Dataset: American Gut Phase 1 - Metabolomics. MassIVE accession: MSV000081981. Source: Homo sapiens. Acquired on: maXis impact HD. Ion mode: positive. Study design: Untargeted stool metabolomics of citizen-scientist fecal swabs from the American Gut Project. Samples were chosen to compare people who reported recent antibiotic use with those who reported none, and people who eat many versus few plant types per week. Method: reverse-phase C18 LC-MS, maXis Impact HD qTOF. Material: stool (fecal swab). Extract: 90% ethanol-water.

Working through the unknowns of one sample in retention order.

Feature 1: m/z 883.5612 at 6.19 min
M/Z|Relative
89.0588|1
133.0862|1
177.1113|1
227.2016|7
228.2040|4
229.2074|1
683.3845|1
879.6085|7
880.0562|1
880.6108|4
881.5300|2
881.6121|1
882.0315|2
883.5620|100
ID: Best ion formula, uncertain: C42H84NaO17+.

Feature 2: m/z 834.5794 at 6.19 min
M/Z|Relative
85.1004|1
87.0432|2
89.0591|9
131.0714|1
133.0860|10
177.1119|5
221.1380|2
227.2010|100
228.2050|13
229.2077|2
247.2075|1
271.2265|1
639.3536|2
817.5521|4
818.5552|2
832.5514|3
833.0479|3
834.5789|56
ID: Likely CCCCCCCCCCCC(=O)OCCOCCOCCOCCOCCOCCOCCOCCOCCOCCOCCOCCOCCOCCO or a close isomer (C40H80O16, [M+NH4]+). Class: Fatty Acyls. (p = 0.76).
Assigned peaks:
  834.5789 C40H84NO16+ (precursor)
  227.2010 C14H27O2+
  177.1119 C8H17O4+
  133.0860 C6H13O3+
  89.0591 C4H9O2+
Ranked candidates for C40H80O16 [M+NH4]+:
  76% CCCCCCCCCCCC(=O)OCCOCCOCCOCCOCCOCCOCCOCCOCCOCCOCCOCCOCCOCCO
  24% none of these

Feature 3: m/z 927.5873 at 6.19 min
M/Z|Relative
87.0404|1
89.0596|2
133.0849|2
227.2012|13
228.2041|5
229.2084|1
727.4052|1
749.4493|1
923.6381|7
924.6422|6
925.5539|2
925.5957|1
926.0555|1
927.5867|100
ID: Best ion formula, uncertain: C44H88NaO18+. This scan alone may not settle the call.

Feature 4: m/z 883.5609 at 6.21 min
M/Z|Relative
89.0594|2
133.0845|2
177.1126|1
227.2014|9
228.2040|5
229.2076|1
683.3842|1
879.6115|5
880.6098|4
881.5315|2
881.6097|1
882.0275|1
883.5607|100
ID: Best ion formula, uncertain: C42H84NaO17+.

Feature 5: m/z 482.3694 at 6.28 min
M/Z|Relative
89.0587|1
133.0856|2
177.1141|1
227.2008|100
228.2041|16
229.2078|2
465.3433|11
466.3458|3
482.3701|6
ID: Likely CCCCCCCCCCCC(=O)OCCOCCOCCOCCOCCOCCO or a close isomer (C24H48O8, [M+NH4]+). Class: Fatty Acyls. (p = 0.77).
Assigned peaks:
  482.3701 C24H52NO8+ (precursor)
  227.2008 C14H27O2+
Ranked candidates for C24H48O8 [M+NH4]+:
  77% CCCCCCCCCCCC(=O)OCCOCCOCCOCCOCCOCCO
  23% none of these

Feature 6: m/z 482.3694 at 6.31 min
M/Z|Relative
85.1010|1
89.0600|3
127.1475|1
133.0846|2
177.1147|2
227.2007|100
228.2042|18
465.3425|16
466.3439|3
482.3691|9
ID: Likely CCCCCCCCCCCC(=O)OCCOCCOCCOCCOCCOCCO or a close isomer (C24H48O8, [M+NH4]+). Class: Fatty Acyls. (p = 0.77).
Assigned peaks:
  482.3691 C24H52NO8+ (precursor)
  465.3425 C24H49O8+ (loss of NH3)
  227.2007 C14H27O2+
Ranked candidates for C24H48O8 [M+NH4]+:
  77% CCCCCCCCCCCC(=O)OCCOCCOCCOCCOCCOCCO
  23% none of these

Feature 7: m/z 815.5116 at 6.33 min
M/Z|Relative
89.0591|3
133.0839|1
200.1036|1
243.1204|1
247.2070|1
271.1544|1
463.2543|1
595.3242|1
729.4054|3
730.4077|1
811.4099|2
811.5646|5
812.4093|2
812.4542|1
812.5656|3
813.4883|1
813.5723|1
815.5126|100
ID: Best ion formula, uncertain: C41H76NaO14+. This ion alone may not settle the call.

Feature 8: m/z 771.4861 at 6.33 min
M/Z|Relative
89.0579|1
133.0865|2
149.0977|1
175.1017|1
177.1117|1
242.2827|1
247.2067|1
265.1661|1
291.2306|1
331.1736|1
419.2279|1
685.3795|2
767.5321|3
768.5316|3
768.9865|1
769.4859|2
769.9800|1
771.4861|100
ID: Best ion formula, uncertain: C39H72NaO13+. This ion alone may not settle the call.

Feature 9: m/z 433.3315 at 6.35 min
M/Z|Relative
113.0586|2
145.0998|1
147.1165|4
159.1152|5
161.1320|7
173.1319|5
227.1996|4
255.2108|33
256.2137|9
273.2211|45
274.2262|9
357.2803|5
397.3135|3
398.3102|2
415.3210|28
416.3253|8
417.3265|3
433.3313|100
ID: [M+H]+ of C27H44O4; a weak lead is Barbourgenin, CC1C2C(CC3C4CCC5CC(O)CCC5(C)C4CCC32C)OC12CCC(CO)CO2 or something close to it. (p = 0.50).
Assigned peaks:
  433.3313 C27H45O4+ (precursor)
  415.3210 C27H43O3+ (loss of H2O)
  273.2211 C19H29O+
  255.2108 C19H27+
  227.1996 C14H27O2+
  173.1319 C13H17+
  161.1320 C12H17+
  147.1165 C11H15+
  113.0586 C6H9O2+

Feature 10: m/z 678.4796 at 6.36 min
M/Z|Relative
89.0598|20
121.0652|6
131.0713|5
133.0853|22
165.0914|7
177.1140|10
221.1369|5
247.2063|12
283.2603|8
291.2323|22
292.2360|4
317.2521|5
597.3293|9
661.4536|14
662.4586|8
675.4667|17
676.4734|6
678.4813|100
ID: Best ion formula, uncertain: C35H68NO11+.

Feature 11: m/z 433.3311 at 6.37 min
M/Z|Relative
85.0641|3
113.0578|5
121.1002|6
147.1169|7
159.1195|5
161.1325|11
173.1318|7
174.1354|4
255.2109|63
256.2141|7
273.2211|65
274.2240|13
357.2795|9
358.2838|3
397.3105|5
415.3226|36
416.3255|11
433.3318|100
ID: [M+H]+ of C27H44O4; a weak lead is Barbourgenin, CC1C2C(CC3C4CCC5CC(O)CCC5(C)C4CCC32C)OC12CCC(CO)CO2 or something close to it. (p = 0.50).
Assigned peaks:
  433.3318 C27H45O4+ (precursor)
  397.3105 C27H41O2+ (loss of 2 H2O)
  273.2211 C19H29O+
  255.2109 C19H27+
  173.1318 C13H17+
  161.1325 C12H17+
  147.1169 C11H15+
  121.1002 C9H13+
  85.0641 C5H9O+

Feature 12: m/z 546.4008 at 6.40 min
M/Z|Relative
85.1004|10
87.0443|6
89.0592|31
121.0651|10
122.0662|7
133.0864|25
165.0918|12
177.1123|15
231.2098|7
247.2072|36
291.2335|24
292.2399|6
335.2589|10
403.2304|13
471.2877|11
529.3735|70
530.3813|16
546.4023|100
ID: [M+NH4]+ of C29H52O8; a weak lead is CCCCCCCCCc1ccc(OCCOCCOCCOCCOCCOCCOCCO)cc1 or something close to it. (p = 0.52).
Assigned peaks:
  546.4023 C29H56NO8+ (precursor)
  529.3735 C29H53O8+ (loss of NH3)
  231.2098 C17H27+
  121.0651 C8H9O+
  87.0443 C4H7O2+
  85.1004 C6H13+
Ranked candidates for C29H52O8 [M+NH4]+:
  21% CCCCCCC(C)(C)c1ccc(OCCOCCOCCOCCOCCOCCOCCO)cc1
  12% CCCCCCCCCc1ccc(OCCOCCOCCOCCOCCOCCOCCO)cc1
  67% none of these

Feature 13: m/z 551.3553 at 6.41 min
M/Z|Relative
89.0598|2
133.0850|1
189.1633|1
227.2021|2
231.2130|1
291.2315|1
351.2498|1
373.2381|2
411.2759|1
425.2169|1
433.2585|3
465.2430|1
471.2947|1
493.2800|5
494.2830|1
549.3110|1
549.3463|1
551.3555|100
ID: Best ion formula, uncertain: C29H52NaO8+. This ion alone may not settle the call.

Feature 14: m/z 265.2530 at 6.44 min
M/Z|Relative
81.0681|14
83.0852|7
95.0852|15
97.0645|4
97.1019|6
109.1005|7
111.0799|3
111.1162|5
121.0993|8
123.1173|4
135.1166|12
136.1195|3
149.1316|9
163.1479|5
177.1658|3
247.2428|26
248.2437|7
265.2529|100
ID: Composition C18H33O+; not identified further. Class: Fatty Acyls. (p = 1.00).
Assigned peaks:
  265.2529 C18H33O+ (precursor)
  163.1479 C12H19+
  149.1316 C11H17+
  135.1166 C10H15+
  123.1173 C9H15+
  111.1162 C8H15+
  111.0799 C7H11O+
  109.1005 C8H13+
  97.1019 C7H13+
  97.0645 C6H9O+
  95.0852 C7H11+
  83.0852 C6H11+

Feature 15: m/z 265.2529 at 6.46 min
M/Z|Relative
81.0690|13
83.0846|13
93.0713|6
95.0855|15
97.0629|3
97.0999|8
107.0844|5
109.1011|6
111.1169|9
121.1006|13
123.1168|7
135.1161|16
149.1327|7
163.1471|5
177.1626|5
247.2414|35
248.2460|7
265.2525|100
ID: Composition C18H33O+; not identified further. Class: Fatty Acyls. (p = 1.00).
Assigned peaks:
  265.2525 C18H33O+ (precursor)
  247.2414 C18H31+ (loss of H2O)
  177.1626 C13H21+ (loss of C5H12O)
  163.1471 C12H19+
  149.1327 C11H17+
  135.1161 C10H15+
  123.1168 C9H15+
  121.1006 C9H13+
  111.1169 C8H15+
  109.1011 C8H13+
  107.0844 C8H11+
  95.0855 C7H11+
  83.0846 C6H11+
  81.0690 C6H9+

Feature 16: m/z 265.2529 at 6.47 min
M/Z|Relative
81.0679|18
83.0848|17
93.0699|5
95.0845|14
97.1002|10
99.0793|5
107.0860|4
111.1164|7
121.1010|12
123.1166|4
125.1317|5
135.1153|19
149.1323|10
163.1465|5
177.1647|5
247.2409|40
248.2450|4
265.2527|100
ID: Composition C18H33O+; not identified further. Class: Fatty Acyls. (p = 1.00).
Assigned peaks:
  265.2527 C18H33O+ (precursor)
  247.2409 C18H31+ (loss of H2O)
  149.1323 C11H17+
  125.1317 C9H17+
  123.1166 C9H15+
  121.1010 C9H13+
  111.1164 C8H15+
  107.0860 C8H11+
  97.1002 C7H13+
  95.0845 C7H11+
  93.0699 C7H9+
  83.0848 C6H11+

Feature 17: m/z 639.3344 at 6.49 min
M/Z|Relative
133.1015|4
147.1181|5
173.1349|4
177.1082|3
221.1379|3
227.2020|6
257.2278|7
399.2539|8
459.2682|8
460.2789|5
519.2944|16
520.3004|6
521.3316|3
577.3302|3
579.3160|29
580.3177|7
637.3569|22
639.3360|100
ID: Best ion formula, uncertain: C31H52NaO12+. This scan alone may not settle the call.

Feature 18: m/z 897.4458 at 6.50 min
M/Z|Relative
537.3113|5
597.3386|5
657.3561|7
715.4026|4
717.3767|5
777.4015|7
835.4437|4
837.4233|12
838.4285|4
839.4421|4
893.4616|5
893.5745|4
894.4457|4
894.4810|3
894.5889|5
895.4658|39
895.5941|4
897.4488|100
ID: Best ion formula, uncertain: C43H70NaO18+. This scan alone may not settle the call.

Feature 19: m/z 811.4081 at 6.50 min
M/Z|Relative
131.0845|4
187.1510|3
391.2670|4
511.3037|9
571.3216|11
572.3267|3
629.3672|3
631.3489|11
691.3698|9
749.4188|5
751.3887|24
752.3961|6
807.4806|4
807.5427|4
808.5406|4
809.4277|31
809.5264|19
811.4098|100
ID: Best ion formula, uncertain: C39H64NaO16+. This scan alone may not settle the call.

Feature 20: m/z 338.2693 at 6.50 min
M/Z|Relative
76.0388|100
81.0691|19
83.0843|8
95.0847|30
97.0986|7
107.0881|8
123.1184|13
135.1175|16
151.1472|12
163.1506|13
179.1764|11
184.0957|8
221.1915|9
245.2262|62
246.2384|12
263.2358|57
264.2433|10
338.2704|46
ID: A weak lead: FA 18:2 amide of glycine, C20H35NO3, [M+H]+. (p = 0.58).
Assigned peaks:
  338.2704 C20H36NO3+ (precursor)
  263.2358 C18H31O+ (loss of C2H5NO2)
  245.2262 C18H29+ (loss of C2H7NO3)
  184.0957 C9H14NO3+
  151.1472 C11H19+
  135.1175 C10H15+
  95.0847 C7H11+
  81.0691 C6H9+
  76.0388 C2H6NO2+

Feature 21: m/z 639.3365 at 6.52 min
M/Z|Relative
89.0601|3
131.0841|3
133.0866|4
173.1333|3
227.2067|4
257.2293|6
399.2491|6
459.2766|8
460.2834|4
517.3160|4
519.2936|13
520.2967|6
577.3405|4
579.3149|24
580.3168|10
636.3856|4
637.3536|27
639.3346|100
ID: Best ion formula, uncertain: C31H52NaO12+. This scan alone may not settle the call.

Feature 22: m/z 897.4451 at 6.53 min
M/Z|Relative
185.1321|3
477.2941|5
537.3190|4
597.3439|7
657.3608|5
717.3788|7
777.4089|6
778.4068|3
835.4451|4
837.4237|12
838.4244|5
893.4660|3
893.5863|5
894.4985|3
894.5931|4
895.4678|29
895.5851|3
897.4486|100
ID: Best ion formula, uncertain: C43H70NaO18+. This scan alone may not settle the call.

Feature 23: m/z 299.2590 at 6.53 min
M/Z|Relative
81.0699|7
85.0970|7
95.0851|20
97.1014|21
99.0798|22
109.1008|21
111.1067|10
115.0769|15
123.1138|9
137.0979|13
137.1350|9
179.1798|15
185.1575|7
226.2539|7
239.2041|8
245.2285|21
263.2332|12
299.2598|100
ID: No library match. No confident formula. Small ions: 109.1008 C8H13+, 99.0798 C6H11O+, 97.1014 C7H13+, 95.0851 C7H11+, 81.0699 C6H9+.

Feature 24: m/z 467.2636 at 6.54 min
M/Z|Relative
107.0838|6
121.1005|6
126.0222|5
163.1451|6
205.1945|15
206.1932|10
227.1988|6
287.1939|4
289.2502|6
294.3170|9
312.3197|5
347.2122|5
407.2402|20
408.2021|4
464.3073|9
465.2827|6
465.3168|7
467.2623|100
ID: Best ion formula, uncertain: C23H40NaO8+. This scan alone may not settle the call.

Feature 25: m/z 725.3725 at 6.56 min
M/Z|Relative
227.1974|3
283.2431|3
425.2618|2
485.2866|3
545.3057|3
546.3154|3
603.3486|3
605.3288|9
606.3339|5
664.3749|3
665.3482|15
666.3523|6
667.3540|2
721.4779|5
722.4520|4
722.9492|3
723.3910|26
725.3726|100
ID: Best ion formula, uncertain: C35H58NaO14+. This scan alone may not settle the call.
